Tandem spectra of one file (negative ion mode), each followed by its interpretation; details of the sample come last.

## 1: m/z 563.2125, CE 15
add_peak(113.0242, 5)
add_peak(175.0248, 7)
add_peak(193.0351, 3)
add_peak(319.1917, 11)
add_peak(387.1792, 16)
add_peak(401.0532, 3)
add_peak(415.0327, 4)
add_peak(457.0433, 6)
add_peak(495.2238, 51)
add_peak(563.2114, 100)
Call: Losses from the precursor: C6H8O6 to 387.1792. Small ions: 113.0242 C5H5O3-. Formula: undetermined. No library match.

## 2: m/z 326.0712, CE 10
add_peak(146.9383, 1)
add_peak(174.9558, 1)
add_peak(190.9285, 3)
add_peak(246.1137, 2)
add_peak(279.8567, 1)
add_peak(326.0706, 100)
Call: Tentative composition C14H16NO6S-. This scan alone may not settle the call.

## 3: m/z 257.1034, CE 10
add_peak(210.9494, 2)
add_peak(213.1132, 1) <C11H17O4->
add_peak(228.9602, 1)
add_peak(239.0925, 7) <C12H15O5->
add_peak(257.1031, 100) <C12H17O6- (precursor)>
Call: Likely formula C12H18O6 ([M-H]-, ion C12H17O6-).
Ranked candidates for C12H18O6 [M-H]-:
  18% 2-(2-carboxy-2-methylcyclopentyl)pentanedioic acid, CC1(C(=O)O)CCCC1C(CCC(=O)O)C(=O)O
  7% 1,4-dimethylhept-6-ene-1,4,6-tricarboxylic acid, C=C(CC(C)(CCC(C)C(=O)O)C(=O)O)C(=O)O
  6% 2-(1-carboxycycloheptyl)butanedioic acid, O=C(O)CC(C(=O)O)C1(C(=O)O)CCCCCC1
  69% none of these

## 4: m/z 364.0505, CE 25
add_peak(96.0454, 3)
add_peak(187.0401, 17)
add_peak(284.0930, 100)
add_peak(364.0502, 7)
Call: Losses from the precursor: SO3 to 284.0930. Tentative formulas, best first: C16H14NO7S- (score 0.71, explains 94%). The first would be C16H15NO7S as [M-H]-. If C16H14NO7S-: assigned ions: 284.0930 C16H14NO4-, 187.0401 C11H7O3-. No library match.

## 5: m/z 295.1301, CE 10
add_peak(127.0506, 1)
add_peak(145.0614, 23) <C5H9N2O3->
add_peak(146.0646, 1)
add_peak(164.9267, 2)
add_peak(227.1287, 1)
add_peak(235.9759, 1)
add_peak(250.9997, 2)
add_peak(277.0032, 1)
add_peak(277.1193, 2) <C14H17N2O4->
add_peak(295.1301, 100) <C14H19N2O5- (precursor)>
Call: Tentative composition C14H19N2O5-.
Ranked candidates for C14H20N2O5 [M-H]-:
  11% COc1cc(CCNC(CCC(N)=O)C(=O)O)ccc1O (in silico)
  3% CCOc1cc(CNC(CCC(N)=O)C(=O)O)ccc1O
  86% none of these

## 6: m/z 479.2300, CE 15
add_peak(113.0243, 2) <C5H5O3->
add_peak(175.0248, 2) <C6H7O6->
add_peak(193.0351, 1) <C6H9O7->
add_peak(303.0862, 1) <C16H15O6->
add_peak(303.1236, 2) <C17H19O5->
add_peak(303.1634, 1)
add_peak(411.1274, 1)
add_peak(433.1004, 1)
add_peak(479.2290, 100) <C25H35O9- (precursor)>
Call: Tentative composition C25H35O9-.
Ranked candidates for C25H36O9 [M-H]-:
  22% 11-Oxo-androsterone glucuronide, CC12CC(=O)C3C(CCC4CC(OC5OC(C(=O)O)C(O)C(O)C5O)CCC43C)C1CCC2=O
  10% CC12C=CC(=O)CC1CCC1(O)C2CCC2(C)C(OC3OC(C(=O)O)C(O)C(O)C3O)CCC21
  7% CC12CCC(=O)C=C1CCC1C2C(OC2OC(C(=O)O)C(O)C(O)C2O)CC2(C)C(O)CCC12
  61% none of these

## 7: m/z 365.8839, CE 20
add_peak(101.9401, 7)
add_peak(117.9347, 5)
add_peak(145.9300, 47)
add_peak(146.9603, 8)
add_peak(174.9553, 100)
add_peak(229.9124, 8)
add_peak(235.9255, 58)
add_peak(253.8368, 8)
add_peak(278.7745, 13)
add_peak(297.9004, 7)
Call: Likely inorganic or metal-containing ion.

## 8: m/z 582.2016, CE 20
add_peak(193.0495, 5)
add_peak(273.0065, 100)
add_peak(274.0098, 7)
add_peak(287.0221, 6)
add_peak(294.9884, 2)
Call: Tentative formulas, best first: C30H32NO11- (score 0.16, explains 95%); C23H36NO16- (score 0.11, explains 95%). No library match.

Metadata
Organism listed for the study: Homo sapiens
Dataset: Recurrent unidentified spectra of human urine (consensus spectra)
